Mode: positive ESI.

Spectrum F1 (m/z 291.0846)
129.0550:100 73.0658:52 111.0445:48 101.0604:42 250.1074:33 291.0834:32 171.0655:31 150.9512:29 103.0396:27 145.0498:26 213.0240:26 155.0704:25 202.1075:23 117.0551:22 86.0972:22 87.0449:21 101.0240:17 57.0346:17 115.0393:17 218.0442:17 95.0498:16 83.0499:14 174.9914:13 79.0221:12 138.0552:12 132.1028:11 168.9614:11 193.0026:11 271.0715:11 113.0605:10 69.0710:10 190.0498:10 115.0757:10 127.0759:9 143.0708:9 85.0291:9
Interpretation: By mass alone: 143.0708 C7H11O3+, 138.0552 C7H8NO2+, 132.1028 C6H14NO2+, 129.0550 C6H9O3+, 127.0759 C7H11O2+, 117.0551 C5H9O3+, 115.0757 C6H11O2+, 115.0393 C5H7O3+, 113.0605 C6H9O2+, 111.0445 C6H7O2+, 103.0396 C4H7O3+, 101.0604 C5H9O2+, 101.0240 C4H5O3+, 95.0498 C6H7O+, 87.0449 C4H7O2+, 86.0972 C5H12N+, 85.0291 C4H5O2+, 83.0499 C5H7O+. Possible markers: 86.0972 (leucine or isoleucine immonium). tR 2.9 min.

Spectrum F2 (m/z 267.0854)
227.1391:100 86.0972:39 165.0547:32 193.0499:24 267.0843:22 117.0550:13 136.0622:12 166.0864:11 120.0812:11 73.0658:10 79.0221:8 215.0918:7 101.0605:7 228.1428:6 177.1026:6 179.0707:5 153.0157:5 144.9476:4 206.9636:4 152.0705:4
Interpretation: By mass alone: 136.0622 C5H6N5+, 120.0812 C8H10N+, 117.0550 C5H9O3+, 101.0605 C5H9O2+, 86.0972 C5H12N+, 73.0658 C4H9O+. Possible markers: 86.0972 (leucine or isoleucine immonium). tR 2.9 min.

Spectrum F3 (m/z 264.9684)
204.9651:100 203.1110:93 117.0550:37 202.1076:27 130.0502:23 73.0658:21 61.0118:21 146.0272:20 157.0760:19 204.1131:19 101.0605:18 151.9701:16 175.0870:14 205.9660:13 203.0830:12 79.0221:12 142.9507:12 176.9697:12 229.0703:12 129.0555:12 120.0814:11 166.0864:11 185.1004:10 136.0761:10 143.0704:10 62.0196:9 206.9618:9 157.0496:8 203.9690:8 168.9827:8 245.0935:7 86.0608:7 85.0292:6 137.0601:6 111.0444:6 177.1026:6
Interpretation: No confident match or formula. tR 2.9 min.

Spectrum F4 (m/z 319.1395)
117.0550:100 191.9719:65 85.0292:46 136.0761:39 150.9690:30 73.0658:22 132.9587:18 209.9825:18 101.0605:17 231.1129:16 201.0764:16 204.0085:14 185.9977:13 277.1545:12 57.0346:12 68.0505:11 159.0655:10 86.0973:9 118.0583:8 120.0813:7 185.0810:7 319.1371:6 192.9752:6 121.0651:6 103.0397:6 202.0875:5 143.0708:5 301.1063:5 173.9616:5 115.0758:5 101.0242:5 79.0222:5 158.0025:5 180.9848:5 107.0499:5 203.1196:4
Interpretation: Tentative composition C14H23O8+. A better scan would help confirm this. Some main peaks are unassigned, so the spectrum may be mixed. tR 2.9 min.

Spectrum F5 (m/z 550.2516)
136.0762:100[C8H10NO+] 223.1080:31[C11H15N2O3+] 60.0455:14[C2H6NO+] 301.0711:13[C16H13O6+] 239.1037:11[C11H15N2O4+] 225.1238:7[C11H17N2O3+] 137.0800:7 205.0983:7[C11H13N2O2+] 429.2117:6 261.1243:6[C14H17N2O3+] 275.0431:5
Interpretation: Ion C25H36N5O9+, likely [M+H]+ of C25H35N5O9; structure open. Class: Polypeptides. A better scan would help confirm this. tR 2.9 min.
Chance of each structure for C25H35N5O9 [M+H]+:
- CC(C)CC(NC(=O)C1CCC(=O)N1)C(=O)NC(CO)C(=O)NC(Cc1ccc(O)cc1)C(=O)NCC(=O)O (in silico), p=0.10
- CCC(C)C(NC(=O)C1CCC(=O)N1)C(=O)NC(CO)C(=O)NC(Cc1ccc(O)cc1)C(=O)NCC(=O)O (in silico), p=0.03
- none of these, p=0.87

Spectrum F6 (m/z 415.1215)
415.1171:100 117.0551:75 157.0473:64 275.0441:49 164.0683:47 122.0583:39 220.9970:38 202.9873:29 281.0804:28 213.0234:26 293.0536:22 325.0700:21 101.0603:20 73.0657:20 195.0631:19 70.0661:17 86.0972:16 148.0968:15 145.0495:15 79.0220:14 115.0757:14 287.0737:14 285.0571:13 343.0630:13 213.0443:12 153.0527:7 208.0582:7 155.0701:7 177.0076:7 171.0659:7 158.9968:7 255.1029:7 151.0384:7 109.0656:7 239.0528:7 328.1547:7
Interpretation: By mass alone: 148.0968 C6H14NO3+, 117.0551 C5H9O3+, 115.0757 C6H11O2+, 109.0656 C7H9O+, 101.0603 C5H9O2+, 86.0972 C5H12N+, 73.0657 C4H9O+, 70.0661 C4H8N+. Possible markers: 86.0972 (leucine or isoleucine immonium), 70.0661 (proline immonium). tR 2.9 min.

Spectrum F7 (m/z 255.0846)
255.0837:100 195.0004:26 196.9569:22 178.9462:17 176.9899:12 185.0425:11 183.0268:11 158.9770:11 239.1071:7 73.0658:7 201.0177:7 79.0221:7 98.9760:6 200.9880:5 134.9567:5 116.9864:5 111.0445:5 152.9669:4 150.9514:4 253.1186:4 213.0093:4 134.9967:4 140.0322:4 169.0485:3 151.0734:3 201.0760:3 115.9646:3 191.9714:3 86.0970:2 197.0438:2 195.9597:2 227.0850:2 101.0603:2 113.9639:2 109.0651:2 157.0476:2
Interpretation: Tentative composition C10H16NaO6+. Another ion of the same compound would help confirm this. tR 2.9 min.

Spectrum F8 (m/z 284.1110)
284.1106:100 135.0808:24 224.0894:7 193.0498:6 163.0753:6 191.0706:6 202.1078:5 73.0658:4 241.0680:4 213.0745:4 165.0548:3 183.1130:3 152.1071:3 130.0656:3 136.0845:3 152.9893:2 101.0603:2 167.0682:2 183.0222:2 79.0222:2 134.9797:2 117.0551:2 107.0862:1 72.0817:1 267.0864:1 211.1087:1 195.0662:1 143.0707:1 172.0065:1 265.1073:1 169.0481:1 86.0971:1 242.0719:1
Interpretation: Precursor loses C3H9NO2 to 193.0498. By mass alone: 130.0656 C9H8N+, 117.0551 C5H9O3+, 107.0862 C8H11+, 101.0603 C5H9O2+, 72.0817 C4H10N+. Formula candidates: C17H18NOS+ (score 0.08, explains 33%). tR 2.8 min.

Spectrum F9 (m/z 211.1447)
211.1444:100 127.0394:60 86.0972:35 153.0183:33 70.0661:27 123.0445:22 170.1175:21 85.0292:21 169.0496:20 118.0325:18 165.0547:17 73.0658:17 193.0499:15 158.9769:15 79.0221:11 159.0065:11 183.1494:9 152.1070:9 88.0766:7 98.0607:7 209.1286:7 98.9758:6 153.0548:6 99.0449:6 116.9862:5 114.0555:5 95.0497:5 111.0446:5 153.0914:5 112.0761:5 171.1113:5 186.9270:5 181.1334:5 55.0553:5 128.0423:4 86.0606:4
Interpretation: Tentative composition C11H19N2O2+. A better scan would help confirm this. tR 2.9 min.

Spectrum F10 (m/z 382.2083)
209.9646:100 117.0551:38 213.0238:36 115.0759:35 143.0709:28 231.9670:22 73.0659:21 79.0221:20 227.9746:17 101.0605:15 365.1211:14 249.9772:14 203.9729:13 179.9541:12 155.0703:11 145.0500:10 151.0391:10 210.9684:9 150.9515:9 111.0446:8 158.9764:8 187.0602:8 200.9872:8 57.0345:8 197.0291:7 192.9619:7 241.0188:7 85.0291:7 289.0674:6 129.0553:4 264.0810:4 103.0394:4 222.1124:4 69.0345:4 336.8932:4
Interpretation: By mass alone: 143.0709 C7H11O3+, 117.0551 C5H9O3+, 115.0759 C6H11O2+, 111.0446 C6H7O2+, 101.0605 C5H9O2+, 85.0291 C4H5O2+. tR 2.9 min.

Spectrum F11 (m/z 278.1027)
120.0812:100[C8H10N+] 109.0653:93[C7H9O+] 79.0221:74 231.1122:60 250.1070:49 189.0556:47[C11H9O3+] 73.0658:42[C4H9O+] 117.0551:42[C5H9O3+] 136.0762:41[C8H10NO+] 238.1073:40 188.0560:36[C7H10NO5+] 261.0745:35 137.0603:34[C8H9O2+] 260.0909:33 232.0966:27 149.0235:25[C8H5O3+] 170.0452:23[C7H8NO4+] 85.0292:23[C4H5O2+] 101.0604:23[C5H9O2+] 84.0453:22[C4H6NO+] 245.1017:21 113.0601:21[C6H9O2+] 111.0446:19[C6H7O2+] 164.0706:19[C9H10NO2+] 259.1088:18 220.0966:18 107.0499:17[C7H7O+] 243.0650:17[C14H11O4+] 206.0817:17[C11H12NO3+] 139.0756:17[C8H11O2+] 86.0608:16[C4H8NO+] 177.0780:16 155.0704:15[C8H11O3+] 175.0755:15[C11H11O2+] 116.9863:15 143.0708:15[C7H11O3+]
Interpretation: Ion C14H16NO5+, likely [M+H]+ of C14H15NO5; structure open. A better scan would help confirm this. tR 2.9 min.

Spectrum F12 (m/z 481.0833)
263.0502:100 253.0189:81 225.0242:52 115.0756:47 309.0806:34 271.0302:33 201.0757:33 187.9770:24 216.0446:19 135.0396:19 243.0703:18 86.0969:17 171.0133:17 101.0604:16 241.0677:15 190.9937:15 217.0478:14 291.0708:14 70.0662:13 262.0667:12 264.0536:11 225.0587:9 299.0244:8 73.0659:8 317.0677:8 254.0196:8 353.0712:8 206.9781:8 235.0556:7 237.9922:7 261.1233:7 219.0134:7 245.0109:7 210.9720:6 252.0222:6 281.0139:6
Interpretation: By mass alone: 115.0756 C6H11O2+, 101.0604 C5H9O2+, 86.0969 C5H12N+. Possible markers: 86.0969 (leucine or isoleucine immonium). tR 2.8 min.

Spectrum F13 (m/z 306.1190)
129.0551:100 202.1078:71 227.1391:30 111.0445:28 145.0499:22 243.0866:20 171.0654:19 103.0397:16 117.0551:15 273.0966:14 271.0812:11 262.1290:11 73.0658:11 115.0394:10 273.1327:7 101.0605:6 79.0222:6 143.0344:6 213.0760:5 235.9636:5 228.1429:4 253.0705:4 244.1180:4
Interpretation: Precursor loses C8H13NO5 to 103.0397. By mass alone: 143.0344 C6H7O4+, 129.0551 C6H9O3+, 117.0551 C5H9O3+, 115.0394 C5H7O3+, 111.0445 C6H7O2+, 103.0397 C4H7O3+, 101.0605 C5H9O2+. tR 2.9 min.

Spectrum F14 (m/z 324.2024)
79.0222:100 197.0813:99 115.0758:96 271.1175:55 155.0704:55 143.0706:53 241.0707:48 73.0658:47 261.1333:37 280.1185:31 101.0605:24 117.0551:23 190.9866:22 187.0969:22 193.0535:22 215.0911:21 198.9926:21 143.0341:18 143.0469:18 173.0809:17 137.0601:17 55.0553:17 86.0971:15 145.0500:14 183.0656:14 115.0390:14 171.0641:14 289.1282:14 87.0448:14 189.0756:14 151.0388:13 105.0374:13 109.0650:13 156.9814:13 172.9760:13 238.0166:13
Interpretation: By mass alone: 117.0551 C5H9O3+, 115.0758 C6H11O2+, 115.0390 C5H7O3+, 109.0650 C7H9O+, 101.0605 C5H9O2+, 87.0448 C4H7O2+, 86.0971 C5H12N+. tR 2.9 min.

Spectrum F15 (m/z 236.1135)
73.0658:100[C4H9O+] 155.0703:96[C8H11O3+] 183.0656:90[C9H11O4+] 201.0760:88[C9H13O5+] 129.0551:76[C6H9O3+] 101.0604:68[C5H9O2+] 173.0810:58[C8H13O4+] 113.0601:51[C6H9O2+] 213.0239:48 201.1124:45 62.0196:34 107.0497:32[C7H7O+] 101.0241:31[C4H5O3+] 196.9571:25 178.9462:22 158.9767:21 111.0446:20[C6H7O2+] 121.0653:19[C8H9O+] 79.0222:19 181.1226:19 105.0339:18[C7H5O+] 136.0760:17 55.0553:15[C4H7+] 219.0650:15 143.0706:14[C7H11O3+] 184.0691:14 85.0656:13[C5H9O+] 130.0584:13 151.0390:12[C8H7O3+] 179.0344:12 150.9690:12 171.0653:11[C8H11O4+] 83.0863:10[C6H11+] 117.0548:10[C5H9O3+] 193.9694:10 129.0186:10[C5H5O4+]
Interpretation: Tentative composition C9H18NO6+. tR 2.9 min.

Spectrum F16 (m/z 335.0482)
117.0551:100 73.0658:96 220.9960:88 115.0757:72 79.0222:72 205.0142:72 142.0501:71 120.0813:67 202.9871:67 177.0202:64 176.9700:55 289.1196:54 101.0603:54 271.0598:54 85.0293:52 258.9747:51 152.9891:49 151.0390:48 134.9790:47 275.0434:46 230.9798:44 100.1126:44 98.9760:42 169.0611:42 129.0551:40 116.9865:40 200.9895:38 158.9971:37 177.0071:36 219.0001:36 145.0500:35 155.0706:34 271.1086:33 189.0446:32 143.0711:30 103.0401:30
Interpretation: By mass alone: 169.0611 C7H9N2O3+, 142.0501 C6H8NO3+, 129.0551 C6H9O3+, 120.0813 C8H10N+, 117.0551 C5H9O3+, 115.0757 C6H11O2+, 101.0603 C5H9O2+, 100.1126 C6H14N+, 85.0293 C4H5O2+. Possible markers: 120.0813 (phenylalanine immonium). tR 2.9 min.

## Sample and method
Organism or sample type: Fusarium fujikuroi
Instrument: Q Exactive
Run details: treatment: conditioned medium of R. solanacearum ΔrmyA mutant (no ralsolamycin); medium: low-nitrogen ICI medium (6 mM NH4NO3); material: culture extract
Dataset: Fusarium
